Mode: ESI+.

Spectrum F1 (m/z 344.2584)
strong (>30%): 84.081 [C5H10N+] 285.221 344.259 [C22H34NO2+ precursor]
medium (5-30%): 123.117 147.080 [C10H11O+] 299.164 253.158 107.086 [C8H11+] 161.096 [C11H13O+] 95.086 [C7H11+] 271.169 [C18H23O2+ loss of C4H11N] 133.101 81.070 [C6H9+] 286.224 109.101 [C8H13+] 121.101 119.086 [C9H11+] 145.101 283.169 93.070 [C7H9+] 147.117 301.179 159.117 105.070 [C8H9+] 281.153 171.117 [C13H15+] 85.084 211.112 151.075 [C9H11O2+] 287.201 [C19H27O2+ loss of C3H7N]
weak (<5%): 300.167 149.096 269.191 [C19H25O+ loss of C3H9NO] 255.174 [C18H23O+ loss of C4H11NO] 185.133 [C14H17+] 135.080 [C9H11O+]
ID: Ion formula probably C22H34NO2+. Confidence 0.84. It comes off at 6.5 min.
Ranked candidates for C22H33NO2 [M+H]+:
Atisine, C=C1C2CCC3(CCC4C5(C)CCCC4(C4OCCN4C5)C3C2)C1O, p=10%
N-Methylgitingensine, CNC1CCC2(C)C(=CCC3C2CCC24C(=O)OC(C)C2CCC34)C1, p=5%
CC1OC(=O)C2=CC3CCCCC3C(C=CC3CCCC(C)N3C)C21, p=3%
something else, p=82%

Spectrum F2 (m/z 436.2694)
strong (>30%): 74.097 421.198
medium (5-30%): 57.071 [C4H9+]
weak (<5%): 75.100 187.112
ID: The ion is C24H38NO6+. Class: Prenol lipids. A better scan would help confirm this. Confidence 0.96. It comes off at 6.6 min.

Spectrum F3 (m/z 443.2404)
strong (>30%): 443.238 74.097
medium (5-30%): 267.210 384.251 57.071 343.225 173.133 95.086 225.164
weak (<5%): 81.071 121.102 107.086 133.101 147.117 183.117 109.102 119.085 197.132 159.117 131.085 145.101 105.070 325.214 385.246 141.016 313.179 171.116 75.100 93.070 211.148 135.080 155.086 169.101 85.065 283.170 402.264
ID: Precursor loses C6H8O6 to 267.210. Low-mass fragments fit 119.085 C9H11+, 109.102 C8H13+, 107.086 C8H11+. It comes off at 6.6 min.

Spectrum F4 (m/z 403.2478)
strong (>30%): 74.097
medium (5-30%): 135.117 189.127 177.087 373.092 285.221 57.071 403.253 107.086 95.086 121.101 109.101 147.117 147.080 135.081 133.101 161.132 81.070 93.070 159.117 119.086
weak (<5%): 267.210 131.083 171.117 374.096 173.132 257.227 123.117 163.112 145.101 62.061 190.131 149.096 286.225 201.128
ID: The ion is C24H35O5+. Much of the strong signal is not assigned to this ion. It comes off at 6.6 min.

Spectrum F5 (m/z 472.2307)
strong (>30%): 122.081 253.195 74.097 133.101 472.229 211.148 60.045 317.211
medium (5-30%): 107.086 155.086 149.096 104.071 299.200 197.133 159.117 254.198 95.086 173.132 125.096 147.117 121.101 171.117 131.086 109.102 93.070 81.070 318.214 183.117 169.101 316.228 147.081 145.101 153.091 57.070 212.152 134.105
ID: Low-mass fragments fit 171.117 C13H15+, 169.101 C13H13+, 155.086 C12H11+, 153.091 C9H13O2+, 125.096 C8H13O+, 122.081 C4H12NO3+, 109.102 C8H13+, 107.086 C8H11+, 104.071 C4H10NO2+, 95.086 C7H11+, 93.070 C7H9+, 81.070 C6H9+. It comes off at 6.7 min.

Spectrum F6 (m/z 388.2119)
strong (>30%): 283.169 [C19H23O2+] 60.045 [C2H6NO+] 241.122 [C16H17O2+]
medium (5-30%): 284.173 165.091 [C10H13O2+] 179.107 [C11H15O2+] 285.184 [C19H25O2+] 265.159 [C19H21O+] 74.097 [C4H12N+] 237.164 [C18H21+] 95.086 [C7H11+] 133.101 203.107 [C13H15O2+] 346.201 [C20H28NO4+ loss of C2H2O] 243.138 [C16H19O2+] 242.126 107.086 [C8H11+] 255.174 [C18H23O+] 240.115 183.117 [C14H15+] 187.112 [C13H15O+] 227.106 [C15H15O2+] 81.071 [C6H9+] 189.091 [C12H13O2+]
weak (<5%): 191.107 [C12H15O2+] 197.133 [C15H17+] 195.117 [C15H15+] 213.128 [C15H17O+] 257.154 [C17H21O2+] 215.107 [C14H15O2+] 223.112 388.212 [C22H30NO5+ precursor] 300.196 109.101 199.111 149.060
ID: C22H30NO5+; most likely C22H29NO5 as [M+H]+. No structure assigned. Class: Prenol lipids. Confidence 0.85. It comes off at 6.7 min.

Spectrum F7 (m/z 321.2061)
strong (>30%): 303.231 74.097 257.190 [C18H25O+ loss of CH2O2 + H2O] 147.117 321.205 [C19H29O4+ precursor] 275.201 [C18H27O2+ loss of CH2O2] 121.101 159.117 81.070 [C6H9+] 107.086 [C8H11+] 109.102 [C8H13+] 71.050 [C4H7O+] 95.086 [C7H11+] 133.101 145.101 123.117 171.117 [C13H15+] 125.096 [C8H13O+] 187.148 [C14H19+] 119.086 [C9H11+] 93.070 [C7H9+] 173.133 105.070 [C8H9+] 189.127 [C13H17O+] 199.148 [C15H19+] 69.071 [C5H9+] 135.117 273.221 161.133 [C12H17+] 151.112 [C10H15O+] 175.148 [C13H19+]
medium (5-30%): 127.112 [C8H15O+] 131.086 157.101 [C12H13+] 217.159 [C15H21O+] 149.133 [C11H17+]
ID: C19H29O4+; most likely C19H28O4 as [M+H]+. No structure assigned. Confidence 0.92. It comes off at 6.7 min.
Ranked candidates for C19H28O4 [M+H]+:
Atractyligenin, C=C1C2CCC3C4(C)CC(O)CC(C(=O)O)C4CCC3(C2)C1O, p=42%
C=C1CCC2C(C)(C(=O)O)CCCC2(C)C1CC=C(C)C(=O)O, p=10%
something else, p=48%

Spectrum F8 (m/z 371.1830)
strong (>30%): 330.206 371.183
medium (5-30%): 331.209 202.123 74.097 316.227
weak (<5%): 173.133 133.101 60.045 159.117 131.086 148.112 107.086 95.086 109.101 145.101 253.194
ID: The ion is C20H28NaO5+. A better scan would help confirm this. Much of the strong signal is not assigned to this ion. It comes off at 6.7 min.

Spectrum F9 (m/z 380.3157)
strong (>30%): 125.060 [C7H9O2+] 305.211 333.206 287.200 189.127 [C13H17O+] 163.148 [C12H19+] 269.190 161.132 [C12H17+]
medium (5-30%): 179.143 [C12H19O+] 74.097 [C4H12N+] 147.117 171.117 [C13H15+] 69.071 [C5H9+] 97.065 [C6H9O+] 315.195 245.190 143.070 [C7H11O3+] 251.179 227.179 229.159 297.185 115.076 [C6H11O2+] 211.148 107.086 [C8H11+] 121.101 279.174 241.195 119.086 [C9H11+] 81.070 [C6H9+] 145.101 105.070 [C8H9+] 95.086 [C7H11+] 159.117 85.065 [C5H9O+] 157.101 [C12H13+] 181.101 [C14H13+]
ID: Ion formula probably C23H42NO3+. Confidence 0.84. It comes off at 6.7 min.

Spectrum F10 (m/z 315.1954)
strong (>30%): 315.195 [C20H27O3+ precursor] 271.205 269.189 147.117 149.096 171.117 [C13H15+] 253.195 [C19H25+ loss of CH2O3] 199.148 [C15H19+] 209.133 [C16H17+] 197.132 [C15H17+] 133.101 109.101 [C8H13+] 107.086 [C8H11+] 121.101 105.070 [C8H9+]
medium (5-30%): 159.117 161.096 [C11H13O+] 143.085 [C11H11+] 81.070 [C6H9+] 123.117 95.086 [C7H11+] 215.144 [C15H19O+] 163.112 [C11H15O+] 145.101 131.086 147.080 [C10H11O+] 211.148 [C16H19+] 299.199 119.086 [C9H11+] 135.080 [C9H11O+] 157.101 [C12H13+] 227.143 [C16H19O+ loss of C4H8O2] 185.132 [C14H17+] 93.070 [C7H9+] 251.179 [C19H23+ loss of CH2O2 + H2O] 173.133
ID: The ion is C20H27O3+. Class: Prenol lipids. Confidence 1.00. It comes off at 6.8 min.

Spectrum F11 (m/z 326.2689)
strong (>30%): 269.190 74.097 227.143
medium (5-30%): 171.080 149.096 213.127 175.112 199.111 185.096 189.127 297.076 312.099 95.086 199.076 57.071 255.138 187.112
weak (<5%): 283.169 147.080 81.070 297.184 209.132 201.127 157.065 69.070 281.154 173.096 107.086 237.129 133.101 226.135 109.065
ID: Ion formula probably C19H36NO3+. Much of the strong signal is not assigned to this ion. It comes off at 6.8 min.

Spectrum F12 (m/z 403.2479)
strong (>30%): 74.097
medium (5-30%): 175.148 [C13H19+] 285.221 [C20H29O+] 123.117 135.117 163.112 [C11H15O+] 107.086 [C8H11+] 133.101 57.071 [C4H9+] 131.086 267.210 [C20H27+] 105.070 [C8H9+] 119.086 [C9H11+] 93.070 [C7H9+] 147.117 121.101 81.070 [C6H9+] 95.086 [C7H11+] 109.101 [C8H13+] 173.132 159.117
weak (<5%): 145.101 135.080 [C9H11O+] 286.224 225.164 [C17H21+] 161.133 [C12H17+] 176.151 151.112 149.096 149.132 197.132
ID: The ion is C24H35O5+. Class: Prenol lipids. Confidence 0.97. It comes off at 6.8 min.

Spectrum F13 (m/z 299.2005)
strong (>30%): 230.069 299.200 [C20H27O2+ precursor] 253.195 [C19H25+ loss of CH2O2] 215.045 231.076 145.101 133.101 95.086 [C7H11+] 211.148 [C16H19+ loss of C4H8O2] 121.101 109.101 [C8H13+] 197.133 [C15H17+] 107.086 [C8H11+] 213.128 [C15H17O+ loss of C5H10O] 81.070 [C6H9+] 147.117 119.086 [C9H11+] 159.117 155.086 [C12H11+] 93.070 [C7H9+] 131.086 123.117 105.070 [C8H9+] 123.081 [C8H11O+] 183.117 [C14H15+] 157.101 [C12H13+] 283.169 [C19H23O2+ loss of CH4] 241.122 [C16H17O2+ loss of C4H10]
medium (5-30%): 171.117 [C13H15+] 259.133 255.174 [C18H23O+ loss of C2H4O] 69.071 [C5H9+] 149.096 185.132 [C14H17+] 151.075 [C9H11O2+] 173.132
ID: The ion is C20H27O2+. Confidence 0.98. It comes off at 6.9 min.

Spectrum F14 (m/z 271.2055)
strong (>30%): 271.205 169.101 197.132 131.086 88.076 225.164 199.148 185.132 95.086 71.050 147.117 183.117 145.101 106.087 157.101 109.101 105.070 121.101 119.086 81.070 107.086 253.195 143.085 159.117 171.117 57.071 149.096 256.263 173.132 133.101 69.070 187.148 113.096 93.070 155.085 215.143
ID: Precursor loses H2O to 253.195, C2H6O to 225.164, C4H8 to 215.143. Low-mass fragments fit 171.117 C13H15+, 169.101 C13H13+, 157.101 C12H13+, 155.085 C12H11+, 143.085 C11H11+, 119.086 C9H11+, 113.096 C7H13O+, 109.101 C8H13+, 107.086 C8H11+, 105.070 C8H9+, 95.086 C7H11+, 93.070 C7H9+, 81.070 C6H9+, 71.050 C4H7O+. It comes off at 6.9 min.

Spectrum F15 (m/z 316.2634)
strong (>30%): 218.154 [C14H20NO+ loss of C7H14] 316.263 [C21H34NO+ precursor]
medium (5-30%): 219.157 271.205 [C19H27O+ loss of C2H7N] 247.193 147.117 121.101 253.195 [C19H25+ loss of C2H9NO]
weak (<5%): 107.086 109.101 246.185 119.086 149.096 95.086 133.101 125.096 197.133
ID: Ion formula probably C21H34NO+. Confidence 0.79. It comes off at 6.9 min.

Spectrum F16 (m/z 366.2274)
strong (>30%): 74.097 313.070 175.112 [C12H15O+] 269.190 [C19H25O+ loss of CH7NO4]
medium (5-30%): 147.117 287.200 [C19H27O2+ loss of CH5NO3] 107.086 [C8H11+] 121.101 303.195 [C19H27O3+ loss of CH5NO2] 123.081 [C8H11O+] 285.185 [C19H25O2+ loss of CH7NO3] 95.086 [C7H11+] 119.086 [C9H11+] 109.102 [C8H13+] 251.179 [C19H23+] 93.070 [C7H9+] 81.070 [C6H9+] 163.076 [C10H11O2+] 57.071 [C4H9+] 133.101 298.047 159.117 315.195 331.190 [C20H27O4+ loss of H2O + NH3] 105.070 [C8H9+] 241.194 163.112 [C11H15O+] 145.101 167.107 [C10H15O2+] 177.091 [C11H13O2+] 149.096 267.174 [C19H23O+ loss of CH9NO4] 297.185 135.081 [C9H11O+] 69.071 [C5H9+] 197.132 [C15H17+]
ID: Ion formula probably C20H32NO5+. Confidence 0.84. It comes off at 6.9 min.

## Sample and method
Source given for the study: environmental samples
MS platform: Q Exactive HF
Preparation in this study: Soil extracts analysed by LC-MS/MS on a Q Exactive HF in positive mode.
Material: forest soil
Setting: forest
Method: positive mode LC-MS/MS, Q Exactive HF
Dataset: Tuebingen Forest Soil Meta-Metabolome
